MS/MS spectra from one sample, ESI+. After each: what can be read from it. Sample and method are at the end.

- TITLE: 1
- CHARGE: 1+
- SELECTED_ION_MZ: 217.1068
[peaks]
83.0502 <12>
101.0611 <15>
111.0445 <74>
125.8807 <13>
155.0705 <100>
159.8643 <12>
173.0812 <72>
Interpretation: [M+H]+ of C10H16O5; a weak lead is Lactone G (AA-DEG), O=C1CCCCC(=O)OCCOCCO1 or something close to it. Retention time: 7.8 min. CE 35.
Assigned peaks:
  83.0502: C5H7O+
  101.0611: C5H9O2+
  111.0445: C6H7O2+
  155.0705: C8H11O3+ (C2H6O2 lost)
  173.0812: C8H13O4+ (C2H4O lost)
Chance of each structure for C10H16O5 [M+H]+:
  Lactone G (AA-DEG), O=C1CCCCC(=O)OCCOCCO1, p=30%
  not listed, p=70%

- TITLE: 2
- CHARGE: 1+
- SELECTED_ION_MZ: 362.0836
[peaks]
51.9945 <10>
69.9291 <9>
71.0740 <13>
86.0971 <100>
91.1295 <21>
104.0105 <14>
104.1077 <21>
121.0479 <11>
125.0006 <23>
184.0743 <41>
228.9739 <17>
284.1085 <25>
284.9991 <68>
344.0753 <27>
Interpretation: Precursor loses H2O to 344.0753. Candidate ion formulas, none certain: C12H16N3O10+ (82% of fragment height); C10H21NO11P+ (84% of fragment height). If right, neutral C12H15N3O10, [M+H]+. If C12H16N3O10+: main product ions: 344.0753 C12H14N3O9+, 284.9991 C9H5N2O9+, 125.0006 C4HN2O3+, 86.0971 C5H12N+. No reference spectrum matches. Retention time: 7.8 min. CE 35.

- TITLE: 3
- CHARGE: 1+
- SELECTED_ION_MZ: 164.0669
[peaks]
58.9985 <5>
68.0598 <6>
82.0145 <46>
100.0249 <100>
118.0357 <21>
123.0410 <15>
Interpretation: Reads as magnesium adduct ion (MgC6H10N3O+). Retention time: 7.9 min. CE 35.

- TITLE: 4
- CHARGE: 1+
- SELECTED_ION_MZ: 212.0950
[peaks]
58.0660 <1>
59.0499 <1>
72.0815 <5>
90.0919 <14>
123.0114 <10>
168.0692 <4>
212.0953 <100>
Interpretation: The ion is C7H18NO4S+. Likely class: Organic sulfonic acids and derivatives. Retention time: 8.0 min. CE 35.
Assigned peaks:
  72.0815: C4H10N+
  90.0919: C4H12NO+
  123.0114: C3H7O3S+ (C4H11NO lost)
  168.0692: C5H14NO3S+ (C2H4O lost)
  212.0953: precursor
Chance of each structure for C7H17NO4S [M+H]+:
  C[N+](C)(CCO)CCCS(=O)(=O)[O-], p=30%
  not listed, p=70%

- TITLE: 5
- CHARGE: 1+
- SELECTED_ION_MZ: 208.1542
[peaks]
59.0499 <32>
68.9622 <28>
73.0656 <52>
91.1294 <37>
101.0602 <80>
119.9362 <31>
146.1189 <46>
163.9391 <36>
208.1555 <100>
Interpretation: Ion formula probably C9H22NO4+. Retention time: 8.0 min. CE 35.
Assigned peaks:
  59.0499: C3H7O+
  73.0656: C4H9O+
  101.0602: C5H9O2+
  208.1555: precursor

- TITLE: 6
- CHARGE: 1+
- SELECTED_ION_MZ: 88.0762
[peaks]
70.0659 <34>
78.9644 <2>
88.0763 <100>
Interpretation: Ion formula probably C4H10NO+. A better scan would help confirm this. Retention time: 8.2 min. CE 35.
Assigned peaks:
  70.0659: C4H8N+ (H2O lost)
  88.0763: precursor
Chance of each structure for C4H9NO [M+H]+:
  3-methylazetidin-2-ol, CC1CNC1O, p=8%
  3-aminobut-3-en-2-ol, C=C(N)C(C)O, p=7%
  2-(1-Aziridinyl)ethanol, OCCN1CC1, p=5%
  2-aminobut-3-en-2-ol, C=CC(C)(N)O, p=4%
  not listed, p=76%

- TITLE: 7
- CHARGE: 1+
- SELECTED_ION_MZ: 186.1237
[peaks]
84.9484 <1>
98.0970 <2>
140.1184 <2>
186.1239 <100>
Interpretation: Ion formula probably C8H16N3O2+. Retention time: 8.3 min. CE 35.
Assigned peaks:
  98.0970: C6H12N+ (C2H4N2O2 lost)
  140.1184: C7H14N3+ (CH2O2 lost)
  186.1239: precursor
Chance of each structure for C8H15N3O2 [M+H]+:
  5-butyl-3-(hydroxyamino)-2,5-dihydro-1H-pyrazin-6-one, CCCCC1N=C(NO)CNC1=O, p=12%
  CC(C)CC1N=C(NO)CNC1=O, p=4%
  not listed, p=84%

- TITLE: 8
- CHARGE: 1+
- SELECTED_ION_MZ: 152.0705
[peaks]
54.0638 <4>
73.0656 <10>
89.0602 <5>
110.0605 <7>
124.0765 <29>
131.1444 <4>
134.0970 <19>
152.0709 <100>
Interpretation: The ion is C8H10NO2+. Retention time: 8.4 min. CE 35.

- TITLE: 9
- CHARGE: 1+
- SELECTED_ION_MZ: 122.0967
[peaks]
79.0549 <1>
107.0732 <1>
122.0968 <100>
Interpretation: Ion C8H12N+, likely [M+H]+ of C8H11N; structure open. Likely class: Pyridines and derivatives. A better scan would help confirm this. Retention time: 8.4 min. CE 35.
Assigned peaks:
  79.0549: C6H7+ (C2H5N lost)
  122.0968: precursor
Chance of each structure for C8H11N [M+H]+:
  2,4,6-Trimethylpyridine, Cc1cc(C)nc(C)c1, p=35%
  2,3,6-trimethylpyridine, Cc1ccc(C)c(C)n1, p=4%
  not listed, p=61%

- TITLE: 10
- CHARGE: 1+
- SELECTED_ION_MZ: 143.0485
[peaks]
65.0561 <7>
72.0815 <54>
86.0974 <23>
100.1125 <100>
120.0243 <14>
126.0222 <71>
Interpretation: Precursor loses NH3 to 126.0222. No confident formula. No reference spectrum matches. The spectrum may be mixed. Retention time: 8.6 min. CE 35.

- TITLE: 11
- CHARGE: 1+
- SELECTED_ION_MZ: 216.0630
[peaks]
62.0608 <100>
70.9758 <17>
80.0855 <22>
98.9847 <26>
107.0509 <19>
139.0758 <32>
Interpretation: Likely glycerol-3-phosphoethanolamine, NCCOP(=O)(O)OCC(O)CO (C5H14NO6P, [M+H]+). Retention time: 8.6 min. CE 35.
Assigned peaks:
  62.0608: C2H8NO+
  98.9847: H4O4P+
Chance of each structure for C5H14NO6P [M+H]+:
  glycerol-3-phosphoethanolamine, NCCOP(=O)(O)OCC(O)CO, p=83%
  not listed, p=17%

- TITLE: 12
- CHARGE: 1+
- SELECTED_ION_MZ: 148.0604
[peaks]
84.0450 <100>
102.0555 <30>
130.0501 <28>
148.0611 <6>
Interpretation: [M+H]+ of C5H9NO4; probably glutamic acid, NC(CCC(=O)O)C(=O)O or a near isomer. Likely class: Carboxylic acids and derivatives. Retention time: 8.7 min. CE 35.
Assigned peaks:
  84.0450: C4H6NO+ (CH2O2 + H2O lost)
  102.0555: C4H8NO2+ (CH2O2 lost)
  130.0501: C5H8NO3+ (H2O lost)
  148.0611: precursor
Chance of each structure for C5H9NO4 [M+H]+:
  glutamic acid, NC(CCC(=O)O)C(=O)O, p=47%
  not listed, p=53%

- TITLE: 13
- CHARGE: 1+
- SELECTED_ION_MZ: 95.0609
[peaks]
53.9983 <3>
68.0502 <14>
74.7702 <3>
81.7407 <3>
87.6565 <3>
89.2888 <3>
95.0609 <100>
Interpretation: Ion C5H7N2+, likely [M+H]+ of C5H6N2; structure open. Retention time: 8.7 min. CE 35.

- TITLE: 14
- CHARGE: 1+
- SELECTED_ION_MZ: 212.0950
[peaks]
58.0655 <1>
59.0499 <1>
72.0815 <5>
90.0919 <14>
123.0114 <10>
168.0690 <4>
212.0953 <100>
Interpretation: The ion is C7H18NO4S+. Likely class: Organic sulfonic acids and derivatives. Retention time: 8.8 min. CE 35.
Assigned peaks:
  58.0655: C3H8N+
  59.0499: C3H7O+
  72.0815: C4H10N+
  90.0919: C4H12NO+
  123.0114: C3H7O3S+ (C4H11NO lost)
  168.0690: C5H14NO3S+ (C2H4O lost)
  212.0953: precursor
Chance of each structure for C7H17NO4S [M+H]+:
  C[N+](C)(CCO)CCCS(=O)(=O)[O-], p=30%
  not listed, p=70%

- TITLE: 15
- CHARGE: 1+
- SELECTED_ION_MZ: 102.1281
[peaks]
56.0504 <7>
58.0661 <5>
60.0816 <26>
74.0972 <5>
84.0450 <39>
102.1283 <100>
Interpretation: The ion is C6H16N+. Retention time: 8.9 min. CE 35.

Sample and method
Organism or sample type: Mus musculus
Acquired on: Thermo Q Exactive Orbitrap
Material: primary NK cells from spleen
Treatment: IL-2 and IL-15 stimulation
Project: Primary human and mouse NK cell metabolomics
